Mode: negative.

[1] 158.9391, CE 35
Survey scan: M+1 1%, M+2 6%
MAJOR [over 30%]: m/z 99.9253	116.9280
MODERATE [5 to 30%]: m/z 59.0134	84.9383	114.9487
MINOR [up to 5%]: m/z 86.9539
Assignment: Reads as inorganic or metal-containing ion. It comes off at 4.9 min.

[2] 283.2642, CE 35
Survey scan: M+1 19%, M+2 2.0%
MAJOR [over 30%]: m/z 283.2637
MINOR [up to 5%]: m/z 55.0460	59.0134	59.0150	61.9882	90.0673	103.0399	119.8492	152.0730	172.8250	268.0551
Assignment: Composition C18H35O2-; not identified further. May be an in-source fragment. It comes off at 5.0 min.

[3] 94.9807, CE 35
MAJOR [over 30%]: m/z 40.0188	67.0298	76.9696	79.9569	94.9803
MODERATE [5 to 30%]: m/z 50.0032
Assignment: Composition CH3O3S-; not identified further. May be an in-source fragment. The spectrum may be mixed. It comes off at 4.9 min.

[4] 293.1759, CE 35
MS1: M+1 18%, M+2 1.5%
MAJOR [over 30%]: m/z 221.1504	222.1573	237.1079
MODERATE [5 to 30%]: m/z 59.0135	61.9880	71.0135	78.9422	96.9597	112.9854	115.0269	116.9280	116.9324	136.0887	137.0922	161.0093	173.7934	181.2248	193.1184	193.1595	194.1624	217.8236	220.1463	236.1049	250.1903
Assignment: Best ion formula, uncertain: C17H25O4-. Some main peaks are unassigned, so the spectrum may be mixed. It comes off at 4.9 min.

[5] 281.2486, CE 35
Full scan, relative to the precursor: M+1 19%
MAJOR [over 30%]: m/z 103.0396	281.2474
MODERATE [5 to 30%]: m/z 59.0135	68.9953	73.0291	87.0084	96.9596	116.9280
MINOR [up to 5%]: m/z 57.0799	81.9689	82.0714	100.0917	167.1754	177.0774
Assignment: Best ion formula, uncertain: C18H33O2-. This scan alone may not settle the call. It comes off at 4.9 min.

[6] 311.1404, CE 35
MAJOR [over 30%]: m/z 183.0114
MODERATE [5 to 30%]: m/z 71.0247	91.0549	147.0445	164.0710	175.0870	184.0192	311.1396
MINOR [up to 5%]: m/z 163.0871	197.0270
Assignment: Composition C18H19N2O3-; not identified further. The spectrum may be mixed. It comes off at 4.9 min.

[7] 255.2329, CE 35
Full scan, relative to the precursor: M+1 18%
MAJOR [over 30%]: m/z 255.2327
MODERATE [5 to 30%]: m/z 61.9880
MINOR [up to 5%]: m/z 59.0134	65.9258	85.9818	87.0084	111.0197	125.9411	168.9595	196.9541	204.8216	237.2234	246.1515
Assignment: Best ion formula, uncertain: C16H31O2-. May be an in-source fragment. It comes off at 4.9 min.

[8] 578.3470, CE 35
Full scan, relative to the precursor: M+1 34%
MAJOR [over 30%]: m/z 279.2318 [C18H31O2-]
MODERATE [5 to 30%]: m/z 224.0685 [C7H15NO5P-]	504.3083 [C25H47NO7P- loss of C3H6O2]
Assignment: Probably LPC 18:2, C26H50NO7P, as [M+CH3COO]-. It comes off at 4.9 min.

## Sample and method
Source: Homo sapiens
Instrument: Thermo Orbitrap Fusion Lumos Tribrid
Method: HILIC negative
Time: day 28 after CAR T infusion
Clinical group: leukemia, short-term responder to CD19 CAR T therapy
Material: bone marrow serum
Treatment: CD19 CAR T cell therapy
Sample metadata: outcome: Short term responders
Data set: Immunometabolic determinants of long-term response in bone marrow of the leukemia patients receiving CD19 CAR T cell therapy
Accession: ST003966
